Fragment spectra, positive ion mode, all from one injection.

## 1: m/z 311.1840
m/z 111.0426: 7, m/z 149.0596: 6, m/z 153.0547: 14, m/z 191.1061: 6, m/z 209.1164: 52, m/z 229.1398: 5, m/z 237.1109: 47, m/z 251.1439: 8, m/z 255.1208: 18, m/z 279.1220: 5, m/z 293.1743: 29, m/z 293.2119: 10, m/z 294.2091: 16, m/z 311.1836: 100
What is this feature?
Likely formula C17H26O5 ([M+H]+, ion C17H27O5+). (p = 0.84). Retention 0.5 min.
Fragment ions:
  149.0596: C9H9O2+
  153.0547: C8H9O3+
  191.1061: C12H15O2+
  209.1164: C12H17O3+
  237.1109: C13H17O4+ loss of C4H10O
  255.1208: C13H19O5+ loss of C4H8
  293.1743: C17H25O4+ loss of H2O
  311.1836: C17H27O5+ precursor

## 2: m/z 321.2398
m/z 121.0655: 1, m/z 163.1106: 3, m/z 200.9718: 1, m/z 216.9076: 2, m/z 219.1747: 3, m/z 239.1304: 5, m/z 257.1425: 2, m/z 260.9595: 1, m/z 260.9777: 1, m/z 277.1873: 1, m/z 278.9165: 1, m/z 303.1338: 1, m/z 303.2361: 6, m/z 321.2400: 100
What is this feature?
Ion formula C18H34NaO3+; adduct and structure open. Another ion of the same compound would help confirm this. Retention 0.9 min.

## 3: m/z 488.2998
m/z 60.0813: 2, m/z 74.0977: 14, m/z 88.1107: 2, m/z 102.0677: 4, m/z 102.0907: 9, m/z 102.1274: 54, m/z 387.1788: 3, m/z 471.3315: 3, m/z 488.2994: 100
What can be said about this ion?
Tentative composition C28H42NO6+. This scan alone may not settle the call. (p = 0.63). Retention 0.5 min.
Fragment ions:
  60.0813: C3H10N+
  102.0907: C5H12NO+
  102.1274: C6H16N+
  387.1788: C22H27O6+
  488.2994: C28H42NO6+ precursor

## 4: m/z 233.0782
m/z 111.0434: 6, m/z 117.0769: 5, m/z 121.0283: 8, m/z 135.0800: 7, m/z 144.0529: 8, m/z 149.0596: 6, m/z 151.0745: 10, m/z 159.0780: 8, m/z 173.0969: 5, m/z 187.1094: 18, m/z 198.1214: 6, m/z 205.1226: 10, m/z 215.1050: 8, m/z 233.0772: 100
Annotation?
Tentative composition C11H14NaO4+. Retention 0.5 min.

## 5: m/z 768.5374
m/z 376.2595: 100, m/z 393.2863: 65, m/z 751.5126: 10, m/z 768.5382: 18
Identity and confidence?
[2M+NH4]+ of C21H33N3O3; best candidate, uncertain: CC(C)(C)C(=O)Nc1cc(NC(=O)C(C)(C)C)cc(NC(=O)C(C)(C)C)c1. Likely class: Benzene and substituted derivatives. Another ion of the same compound would help confirm this. (p = 0.65). Retention 0.6 min.
Fragment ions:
  376.2595: C21H34N3O3+
  393.2863: C21H37N4O3+
  751.5126: C42H67N6O6+ loss of NH3
  768.5382: C42H70N7O6+ precursor

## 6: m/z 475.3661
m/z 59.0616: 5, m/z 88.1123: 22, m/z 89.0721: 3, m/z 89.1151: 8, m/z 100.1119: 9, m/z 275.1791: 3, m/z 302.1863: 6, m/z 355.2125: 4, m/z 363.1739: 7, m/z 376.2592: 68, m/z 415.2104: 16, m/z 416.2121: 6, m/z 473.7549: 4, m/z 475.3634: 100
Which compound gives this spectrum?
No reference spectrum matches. Formula: undetermined. By mass alone: 100.1119 C6H14N+, 88.1123 C5H14N+. Retention 0.6 min.

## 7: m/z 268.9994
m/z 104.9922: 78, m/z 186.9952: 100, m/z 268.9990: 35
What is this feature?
Reads as salt cluster ion (C6H9O6Na4+). (p = 0.97). Retention 0.4 min.

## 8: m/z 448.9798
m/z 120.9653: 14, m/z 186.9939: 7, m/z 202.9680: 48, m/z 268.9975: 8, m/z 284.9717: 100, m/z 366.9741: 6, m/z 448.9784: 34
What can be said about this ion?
Reads as inorganic or metal-containing ion. (p = 0.80). Retention 0.4 min.

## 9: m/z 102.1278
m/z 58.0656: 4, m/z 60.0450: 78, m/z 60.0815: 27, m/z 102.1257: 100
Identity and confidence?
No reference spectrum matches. Formula: undetermined. Neutral losses: C3H6 to 60.0815. By mass alone: 60.0815 C3H10N+. Retention 0.1 min.

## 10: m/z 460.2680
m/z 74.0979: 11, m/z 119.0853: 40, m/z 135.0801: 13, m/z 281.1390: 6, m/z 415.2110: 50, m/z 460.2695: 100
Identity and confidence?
Tentative composition C26H38NO6+. (p = 0.59). Retention 0.6 min.
Fragment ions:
  119.0853: C9H11+
  135.0801: C9H11O+
  281.1390: C15H21O5+
  415.2110: C24H31O6+ loss of C2H7N
  460.2695: C26H38NO6+ precursor

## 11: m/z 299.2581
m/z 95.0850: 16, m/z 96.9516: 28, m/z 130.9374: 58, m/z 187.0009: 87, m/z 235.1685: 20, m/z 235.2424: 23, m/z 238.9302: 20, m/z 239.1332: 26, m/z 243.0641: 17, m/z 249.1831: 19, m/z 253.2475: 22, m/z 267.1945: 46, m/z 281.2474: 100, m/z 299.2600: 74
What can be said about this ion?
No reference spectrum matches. Formula: undetermined. Neutral losses: H2O to 281.2474, CH2O2 + H2O to 235.2424. By mass alone: 95.0850 C7H11+. Retention 0.9 min.

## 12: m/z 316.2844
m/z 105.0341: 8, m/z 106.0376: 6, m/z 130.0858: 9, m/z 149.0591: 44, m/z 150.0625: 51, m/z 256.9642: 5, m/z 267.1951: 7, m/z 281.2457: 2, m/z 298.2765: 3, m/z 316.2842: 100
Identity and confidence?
Tentative composition C18H38NO3+. Retention 0.7 min.

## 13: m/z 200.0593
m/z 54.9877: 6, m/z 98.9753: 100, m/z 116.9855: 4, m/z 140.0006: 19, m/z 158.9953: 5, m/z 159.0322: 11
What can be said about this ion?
Reads as calcium adduct ion (CaC7H14NO3+). (p = 0.58). Retention 0.1 min.

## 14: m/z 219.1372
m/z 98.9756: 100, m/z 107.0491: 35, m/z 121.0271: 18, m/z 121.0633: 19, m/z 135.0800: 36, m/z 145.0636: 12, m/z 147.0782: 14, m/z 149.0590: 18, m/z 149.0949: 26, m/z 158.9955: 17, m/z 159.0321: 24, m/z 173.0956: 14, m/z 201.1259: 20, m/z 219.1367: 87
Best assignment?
Likely formula C14H18O2 ([M+H]+, ion C14H19O2+). Retention 0.7 min.

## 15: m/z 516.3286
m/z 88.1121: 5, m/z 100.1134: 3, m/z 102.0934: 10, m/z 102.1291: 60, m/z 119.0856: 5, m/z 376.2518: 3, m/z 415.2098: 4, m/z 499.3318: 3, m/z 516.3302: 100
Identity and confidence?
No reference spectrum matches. Formula: undetermined. By mass alone: 119.0856 C9H11+, 88.1121 C5H14N+. Retention 0.7 min.

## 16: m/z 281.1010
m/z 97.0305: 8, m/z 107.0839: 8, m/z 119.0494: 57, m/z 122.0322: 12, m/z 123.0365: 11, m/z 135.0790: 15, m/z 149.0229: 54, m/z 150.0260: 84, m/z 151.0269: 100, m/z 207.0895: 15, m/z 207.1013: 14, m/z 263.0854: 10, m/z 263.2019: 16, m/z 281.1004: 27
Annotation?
Tentative composition C14H17O6+. This spectrum alone may not be enough to confirm it. Retention 0.5 min.

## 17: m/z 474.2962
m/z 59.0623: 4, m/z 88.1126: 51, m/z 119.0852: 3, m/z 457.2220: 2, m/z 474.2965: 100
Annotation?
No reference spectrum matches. Formula candidates: C24H45NO6P+ (score 0.12, explains 68%). By mass alone: 119.0852 C9H11+, 88.1126 C5H14N+. Retention 0.8 min.

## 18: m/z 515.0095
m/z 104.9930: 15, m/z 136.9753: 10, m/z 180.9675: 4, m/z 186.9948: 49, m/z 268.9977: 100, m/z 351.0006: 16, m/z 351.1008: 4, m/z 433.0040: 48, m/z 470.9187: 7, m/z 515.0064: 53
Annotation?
Reads as salt cluster ion (C12H18O12Na7+). (p = 0.92). Retention 0.4 min.

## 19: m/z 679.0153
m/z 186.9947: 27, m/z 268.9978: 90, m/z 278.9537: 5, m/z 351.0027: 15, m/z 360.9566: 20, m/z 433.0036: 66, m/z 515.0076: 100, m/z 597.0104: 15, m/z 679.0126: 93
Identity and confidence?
Reads as salt cluster ion (C16H24O16Na9+). (p = 0.87). Retention 0.4 min.

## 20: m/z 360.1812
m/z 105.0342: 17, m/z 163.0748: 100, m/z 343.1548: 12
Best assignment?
[M+NH4]+ of C20H22O5; a weak lead is Di(propylene glycol) dibenzoate, CC(COCC(C)OC(=O)c1ccccc1)OC(=O)c1ccccc1 or something close to it. (p = 0.64). Retention 1.0 min.
Chance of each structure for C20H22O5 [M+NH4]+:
  29% Di(propylene glycol) dibenzoate, CC(COCC(C)OC(=O)c1ccccc1)OC(=O)c1ccccc1
  10% 2-(2-benzoyloxypropoxy)propyl benzoate, CC(COC(=O)c1ccccc1)OCC(C)OC(=O)c1ccccc1
  8% 2-(1-benzoyloxypropan-2-yloxy)propyl benzoate, CC(COC(=O)c1ccccc1)OC(C)COC(=O)c1ccccc1
  7% 3-(3-benzoyloxypropoxy)propyl benzoate, O=C(OCCCOCCCOC(=O)c1ccccc1)c1ccccc1
  46% other
Fragment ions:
  105.0342: C7H5O+
  163.0748: C10H11O2+
  343.1548: C20H23O5+ loss of NH3

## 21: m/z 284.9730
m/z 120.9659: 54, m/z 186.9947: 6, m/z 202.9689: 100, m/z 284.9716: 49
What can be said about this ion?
Reads as inorganic or metal-containing ion. (p = 0.80). Retention 0.4 min.

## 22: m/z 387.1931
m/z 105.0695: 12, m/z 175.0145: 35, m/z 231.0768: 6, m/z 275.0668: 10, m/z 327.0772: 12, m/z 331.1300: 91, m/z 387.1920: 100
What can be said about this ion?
Tentative composition C21H27N2O5+. This scan alone may not settle the call. (p = 0.70). Retention 0.8 min.
Fragment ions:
  105.0695: C8H9+
  231.0768: C12H11N2O3+
  275.0668: C13H11N2O5+
  331.1300: C17H19N2O5+ loss of C4H8
  387.1920: C21H27N2O5+ precursor

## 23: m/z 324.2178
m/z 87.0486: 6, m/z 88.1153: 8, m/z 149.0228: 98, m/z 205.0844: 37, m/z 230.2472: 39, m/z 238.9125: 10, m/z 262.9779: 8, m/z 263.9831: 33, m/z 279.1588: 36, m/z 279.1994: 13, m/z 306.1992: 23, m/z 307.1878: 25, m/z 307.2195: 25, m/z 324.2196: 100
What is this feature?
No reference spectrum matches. Formula: undetermined. Neutral losses: C2H7N to 279.1588. Retention 0.9 min.

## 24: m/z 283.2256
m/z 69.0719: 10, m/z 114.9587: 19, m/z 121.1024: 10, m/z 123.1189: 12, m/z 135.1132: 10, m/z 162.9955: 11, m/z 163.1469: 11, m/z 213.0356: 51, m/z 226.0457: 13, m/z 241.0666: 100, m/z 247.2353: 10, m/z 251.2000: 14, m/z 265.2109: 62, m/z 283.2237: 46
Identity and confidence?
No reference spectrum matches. Formula: undetermined. Neutral losses: CH4O to 251.2000. Retention 0.9 min.

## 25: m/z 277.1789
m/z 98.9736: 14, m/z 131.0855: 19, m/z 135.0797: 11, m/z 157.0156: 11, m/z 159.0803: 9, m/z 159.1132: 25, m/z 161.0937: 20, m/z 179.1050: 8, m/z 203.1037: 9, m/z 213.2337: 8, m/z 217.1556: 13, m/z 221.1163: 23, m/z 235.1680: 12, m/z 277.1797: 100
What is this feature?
Tentative composition C17H25O3+. Retention 0.9 min.

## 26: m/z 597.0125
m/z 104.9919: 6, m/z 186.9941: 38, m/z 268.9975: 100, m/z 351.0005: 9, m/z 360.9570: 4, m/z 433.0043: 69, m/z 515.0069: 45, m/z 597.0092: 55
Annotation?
Reads as salt cluster ion (C14H21O14Na8+). (p = 0.87). Retention 0.4 min.

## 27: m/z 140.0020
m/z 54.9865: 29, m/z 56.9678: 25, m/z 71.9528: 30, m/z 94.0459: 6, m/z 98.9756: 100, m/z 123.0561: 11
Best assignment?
Reads as inorganic or metal-containing ion. (p = 0.80). Retention 0.9 min.

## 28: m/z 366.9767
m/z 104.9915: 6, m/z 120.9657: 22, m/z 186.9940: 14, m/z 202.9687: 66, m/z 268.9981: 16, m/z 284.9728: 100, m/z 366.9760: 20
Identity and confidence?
Reads as inorganic or metal-containing ion. (p = 0.80). Retention 0.4 min.

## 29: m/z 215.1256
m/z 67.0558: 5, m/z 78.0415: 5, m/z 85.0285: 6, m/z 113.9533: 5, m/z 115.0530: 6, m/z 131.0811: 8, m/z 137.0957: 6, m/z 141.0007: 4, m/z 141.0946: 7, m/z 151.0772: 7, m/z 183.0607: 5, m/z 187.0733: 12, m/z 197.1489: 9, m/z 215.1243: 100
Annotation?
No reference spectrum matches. Formula: undetermined. Retention 0.5 min.

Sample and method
Species: Homo sapiens
Genotype: empty vector
Strain: Huh7 Lok cell line
Treatment: oleic acid
Material: cells
Method: QTOF positive mode
Time: 24 h
Medium: delipidated serum DMEM
Dose: 200 uM
Project: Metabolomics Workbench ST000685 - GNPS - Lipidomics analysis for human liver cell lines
